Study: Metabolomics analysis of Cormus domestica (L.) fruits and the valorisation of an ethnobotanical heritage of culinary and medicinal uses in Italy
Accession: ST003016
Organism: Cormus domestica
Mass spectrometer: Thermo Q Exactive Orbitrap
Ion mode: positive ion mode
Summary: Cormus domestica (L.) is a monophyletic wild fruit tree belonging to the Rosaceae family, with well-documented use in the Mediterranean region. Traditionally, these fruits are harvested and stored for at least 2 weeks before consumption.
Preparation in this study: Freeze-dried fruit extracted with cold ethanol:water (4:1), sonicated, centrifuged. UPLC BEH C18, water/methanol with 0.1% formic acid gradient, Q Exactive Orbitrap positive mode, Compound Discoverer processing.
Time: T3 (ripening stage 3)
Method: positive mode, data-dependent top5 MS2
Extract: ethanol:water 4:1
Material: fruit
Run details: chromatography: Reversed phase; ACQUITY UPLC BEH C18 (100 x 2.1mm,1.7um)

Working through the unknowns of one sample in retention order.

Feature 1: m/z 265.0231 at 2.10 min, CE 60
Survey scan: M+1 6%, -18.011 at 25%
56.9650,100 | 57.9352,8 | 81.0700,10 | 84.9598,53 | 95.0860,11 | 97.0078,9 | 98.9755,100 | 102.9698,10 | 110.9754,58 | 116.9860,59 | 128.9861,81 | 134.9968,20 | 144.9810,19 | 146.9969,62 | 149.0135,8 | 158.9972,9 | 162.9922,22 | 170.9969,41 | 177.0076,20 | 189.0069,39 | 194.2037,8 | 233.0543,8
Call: Likely calcium adduct ion: CaC7H13O8+.

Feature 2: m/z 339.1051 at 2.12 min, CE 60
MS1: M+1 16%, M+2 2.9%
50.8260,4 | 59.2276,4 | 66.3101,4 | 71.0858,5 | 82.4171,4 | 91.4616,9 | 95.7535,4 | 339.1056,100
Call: Ion formula probably C14H20NaO8+. This scan alone may not settle the call.

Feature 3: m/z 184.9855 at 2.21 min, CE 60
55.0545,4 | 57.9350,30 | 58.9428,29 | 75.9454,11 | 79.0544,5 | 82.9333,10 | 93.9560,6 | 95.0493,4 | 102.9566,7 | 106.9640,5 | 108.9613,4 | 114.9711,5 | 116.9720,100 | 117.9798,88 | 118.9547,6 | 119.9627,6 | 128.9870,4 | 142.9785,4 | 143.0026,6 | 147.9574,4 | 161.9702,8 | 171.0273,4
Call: Reads as inorganic or metal-containing ion. The spectrum may be mixed.

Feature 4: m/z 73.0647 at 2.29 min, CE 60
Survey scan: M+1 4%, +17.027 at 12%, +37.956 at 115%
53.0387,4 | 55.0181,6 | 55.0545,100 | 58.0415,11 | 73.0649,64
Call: C4H9O+; most likely C4H8O as [M+H]+. No structure assigned. Class: Organooxygen compounds.
Assigned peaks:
  73.0649: precursor
  55.0545: C4H7+
Chance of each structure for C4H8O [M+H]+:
  Butanone, CCC(C)=O 29%
  2-methylpropanal, CC(C)C=O 11%
  not listed 60%

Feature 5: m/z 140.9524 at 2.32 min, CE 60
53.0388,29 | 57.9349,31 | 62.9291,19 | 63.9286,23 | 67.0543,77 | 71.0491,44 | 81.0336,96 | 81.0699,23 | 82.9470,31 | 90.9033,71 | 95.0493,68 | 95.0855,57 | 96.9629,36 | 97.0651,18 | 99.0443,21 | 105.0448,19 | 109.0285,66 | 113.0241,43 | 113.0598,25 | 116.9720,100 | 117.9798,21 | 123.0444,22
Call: Precursor loses CO2 to 96.9629. No confident formula. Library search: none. The spectrum may be mixed.

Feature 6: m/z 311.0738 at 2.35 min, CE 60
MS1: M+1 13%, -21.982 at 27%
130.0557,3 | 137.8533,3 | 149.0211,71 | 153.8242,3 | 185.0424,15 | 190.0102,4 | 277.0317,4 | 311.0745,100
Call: Tentatively Cc1occc(=O)c1OC1OC(CO)C(O)C(O)C1O or a related isomer (C12H16O8, [M+Na]+).
Assigned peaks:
  311.0745: precursor
  185.0424: C6H10NaO5+
  149.0211: C6H6NaO3+
Chance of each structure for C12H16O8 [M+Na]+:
  Cc1occc(=O)c1OC1OC(CO)C(O)C(O)C1O 23%
  Glucosylisomaltol, CC(=O)c1occc1OC1OC(CO)C(O)C(O)C1O 8%
  4-(beta-d-glucopyranosyloxy)-6-methyl-2h-pyran-2-one, Cc1cc(OC2OC(CO)C(O)C(O)C2O)cc(=O)o1 5%
  not listed 64%

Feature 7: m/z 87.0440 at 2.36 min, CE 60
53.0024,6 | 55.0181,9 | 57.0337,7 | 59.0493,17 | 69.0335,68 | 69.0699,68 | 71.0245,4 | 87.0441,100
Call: C4H7O2+; most likely C4H6O2 as [M+H]+. No structure assigned. This scan alone may not settle the call. The spectrum may be mixed.
Assigned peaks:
  87.0441: precursor
  69.0335: C4H5O+
  59.0493: C3H7O+
  57.0337: C3H5O+
  55.0181: C3H3O+
  53.0024: C3HO+
Chance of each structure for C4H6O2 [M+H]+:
  1,4-Butynediol, OCC#CCO 4%
  O=C1CCOC1 3%
  CC(=O)C(C)=O 3%
  not listed 90%

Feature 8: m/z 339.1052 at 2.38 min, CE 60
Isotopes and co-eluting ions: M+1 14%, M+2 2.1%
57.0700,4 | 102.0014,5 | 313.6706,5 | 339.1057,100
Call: Ion formula probably C14H20NaO8+. This scan alone may not settle the call.

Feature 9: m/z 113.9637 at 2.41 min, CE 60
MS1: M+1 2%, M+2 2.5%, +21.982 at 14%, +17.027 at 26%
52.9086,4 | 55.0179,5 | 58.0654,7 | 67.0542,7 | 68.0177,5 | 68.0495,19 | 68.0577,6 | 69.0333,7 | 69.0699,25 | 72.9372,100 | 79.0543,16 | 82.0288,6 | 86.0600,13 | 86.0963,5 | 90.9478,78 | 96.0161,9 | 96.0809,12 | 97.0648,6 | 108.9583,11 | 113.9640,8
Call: Likely iron adduct ion: FeC2H4NO+.

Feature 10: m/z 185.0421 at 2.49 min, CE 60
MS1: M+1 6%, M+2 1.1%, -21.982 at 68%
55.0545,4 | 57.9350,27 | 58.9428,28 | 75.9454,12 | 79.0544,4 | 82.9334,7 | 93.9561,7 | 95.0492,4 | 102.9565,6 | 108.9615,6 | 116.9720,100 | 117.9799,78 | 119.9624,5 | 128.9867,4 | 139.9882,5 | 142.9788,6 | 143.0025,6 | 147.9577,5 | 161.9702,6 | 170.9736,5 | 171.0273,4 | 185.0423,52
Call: Ion formula probably C6H10NaO5+. This ion alone may not settle the call. Much of the strong signal is not assigned to this ion.

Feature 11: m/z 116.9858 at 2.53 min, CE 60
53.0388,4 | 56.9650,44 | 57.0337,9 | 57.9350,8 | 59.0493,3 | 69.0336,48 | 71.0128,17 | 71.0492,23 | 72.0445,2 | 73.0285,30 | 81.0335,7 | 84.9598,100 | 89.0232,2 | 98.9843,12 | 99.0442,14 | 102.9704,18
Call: Reads as inorganic or metal-containing ion. This scan alone may not settle the call. The spectrum may be mixed.

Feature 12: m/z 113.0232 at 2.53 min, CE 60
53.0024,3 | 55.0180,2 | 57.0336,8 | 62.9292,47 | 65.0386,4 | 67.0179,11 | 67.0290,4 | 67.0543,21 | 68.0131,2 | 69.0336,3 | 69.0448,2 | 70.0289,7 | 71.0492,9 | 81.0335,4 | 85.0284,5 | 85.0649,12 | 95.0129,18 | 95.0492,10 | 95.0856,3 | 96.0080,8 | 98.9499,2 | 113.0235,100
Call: C5H5O3+; most likely C5H4O3 as [M+H]+. No structure assigned. The spectrum may be mixed.

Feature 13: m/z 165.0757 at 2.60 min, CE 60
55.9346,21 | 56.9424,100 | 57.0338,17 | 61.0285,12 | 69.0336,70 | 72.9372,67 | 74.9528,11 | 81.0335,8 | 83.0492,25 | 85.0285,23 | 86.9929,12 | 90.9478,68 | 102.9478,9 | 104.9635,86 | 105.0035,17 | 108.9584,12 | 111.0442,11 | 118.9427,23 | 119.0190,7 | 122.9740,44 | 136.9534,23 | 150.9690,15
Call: C6H13O5+; most likely C6H12O5 as [M+H]+. No structure assigned. Much of the strong signal is not assigned to this ion. The spectrum may be mixed.

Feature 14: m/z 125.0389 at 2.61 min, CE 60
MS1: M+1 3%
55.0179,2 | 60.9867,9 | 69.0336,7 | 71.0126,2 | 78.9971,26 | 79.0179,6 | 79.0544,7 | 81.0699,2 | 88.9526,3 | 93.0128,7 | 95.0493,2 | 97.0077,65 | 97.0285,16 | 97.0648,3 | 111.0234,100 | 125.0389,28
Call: Likely aluminium adduct ion: AlC2H10O4+.

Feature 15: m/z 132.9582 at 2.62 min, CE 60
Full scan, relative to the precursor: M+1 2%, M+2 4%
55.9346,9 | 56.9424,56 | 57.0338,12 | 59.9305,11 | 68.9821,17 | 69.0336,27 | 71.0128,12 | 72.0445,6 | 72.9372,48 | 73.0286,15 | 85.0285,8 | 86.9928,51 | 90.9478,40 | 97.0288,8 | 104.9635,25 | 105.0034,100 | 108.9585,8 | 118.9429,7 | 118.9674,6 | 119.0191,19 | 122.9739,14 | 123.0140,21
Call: Likely iron adduct ion: FeC2H5O3+.

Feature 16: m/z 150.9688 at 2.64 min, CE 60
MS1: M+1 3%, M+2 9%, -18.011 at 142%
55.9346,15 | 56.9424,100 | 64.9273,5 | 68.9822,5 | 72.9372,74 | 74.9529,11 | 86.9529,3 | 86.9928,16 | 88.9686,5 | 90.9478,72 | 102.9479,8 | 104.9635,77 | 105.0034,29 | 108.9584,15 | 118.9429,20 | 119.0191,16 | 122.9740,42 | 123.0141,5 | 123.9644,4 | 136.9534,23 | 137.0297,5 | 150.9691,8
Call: Likely iron adduct ion: FeC2H7O4+.

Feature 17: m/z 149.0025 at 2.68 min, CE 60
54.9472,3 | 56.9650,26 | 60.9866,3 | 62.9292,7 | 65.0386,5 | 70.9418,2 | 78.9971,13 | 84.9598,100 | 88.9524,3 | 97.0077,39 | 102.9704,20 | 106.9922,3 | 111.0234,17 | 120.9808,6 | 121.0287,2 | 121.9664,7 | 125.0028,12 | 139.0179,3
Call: Likely calcium adduct ion: CaC5H5N2O+. The spectrum may be mixed.

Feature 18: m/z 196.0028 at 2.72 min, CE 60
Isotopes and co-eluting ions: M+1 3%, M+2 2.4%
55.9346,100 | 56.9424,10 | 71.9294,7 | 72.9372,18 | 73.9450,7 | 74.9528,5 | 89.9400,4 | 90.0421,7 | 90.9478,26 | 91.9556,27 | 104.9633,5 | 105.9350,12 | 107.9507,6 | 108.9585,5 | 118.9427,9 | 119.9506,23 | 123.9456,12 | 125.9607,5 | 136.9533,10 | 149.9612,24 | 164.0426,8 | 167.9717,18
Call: Reads as inorganic or metal-containing ion.

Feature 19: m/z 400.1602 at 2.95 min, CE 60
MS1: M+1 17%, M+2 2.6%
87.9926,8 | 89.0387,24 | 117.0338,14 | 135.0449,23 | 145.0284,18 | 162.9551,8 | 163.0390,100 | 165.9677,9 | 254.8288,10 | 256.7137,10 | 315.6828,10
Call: C18H26NO9+; most likely C18H22O9 as [M+NH4]+. No structure assigned.
Assigned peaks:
  163.0390: C9H7O3+
  145.0284: C9H5O2+
  135.0449: C8H7O2+
  117.0338: C8H5O+
  89.0387: C7H5+
Chance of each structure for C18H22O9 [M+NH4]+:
  Ethyl chlorogenate, CCOC(=O)C1(O)CC(O)C(O)C(OC(=O)C=Cc2ccc(O)c(O)c2)C1 16%
  CC1(C)OCC(C(CC(O)C(=O)O)OC(=O)C=Cc2ccc(O)c(O)c2)O1 4%
  CCOC(=O)OC1(OC(=O)C=Cc2ccc(O)c(O)c2)CCC(O)(O)CC1 4%
  Ethyl 4-O-caffeoylquinate, CCOC(=O)C1(O)CC(O)C(OC(=O)C=Cc2ccc(O)c(O)c2)C(O)C1 3%
  not listed 73%

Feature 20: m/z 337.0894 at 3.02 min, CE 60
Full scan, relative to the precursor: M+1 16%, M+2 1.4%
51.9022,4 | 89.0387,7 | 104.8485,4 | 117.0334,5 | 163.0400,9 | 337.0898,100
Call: C14H18NaO8+; most likely C14H18O8 as [M+Na]+. No structure assigned. Class: Organooxygen compounds. This ion alone may not settle the call.
Assigned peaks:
  337.0898: precursor
  163.0400: C9H7O3+
  117.0334: C8H5O+
  89.0387: C7H5+

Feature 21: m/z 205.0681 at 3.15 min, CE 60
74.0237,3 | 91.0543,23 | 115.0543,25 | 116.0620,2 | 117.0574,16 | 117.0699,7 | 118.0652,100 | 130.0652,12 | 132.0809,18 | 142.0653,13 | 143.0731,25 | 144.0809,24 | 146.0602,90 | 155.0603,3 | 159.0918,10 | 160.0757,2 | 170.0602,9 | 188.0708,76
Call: Ion formula C6H14NaO6+; adduct and structure open. This ion alone may not settle the call. Much of the strong signal is not assigned to this ion. The spectrum may be mixed.

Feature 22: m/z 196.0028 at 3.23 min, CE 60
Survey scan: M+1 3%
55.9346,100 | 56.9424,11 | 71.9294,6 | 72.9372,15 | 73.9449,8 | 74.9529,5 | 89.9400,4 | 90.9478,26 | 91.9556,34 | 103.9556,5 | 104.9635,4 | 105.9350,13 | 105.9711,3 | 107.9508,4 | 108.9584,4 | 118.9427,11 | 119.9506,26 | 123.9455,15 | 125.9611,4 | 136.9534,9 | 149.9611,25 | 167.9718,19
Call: Reads as inorganic or metal-containing ion.
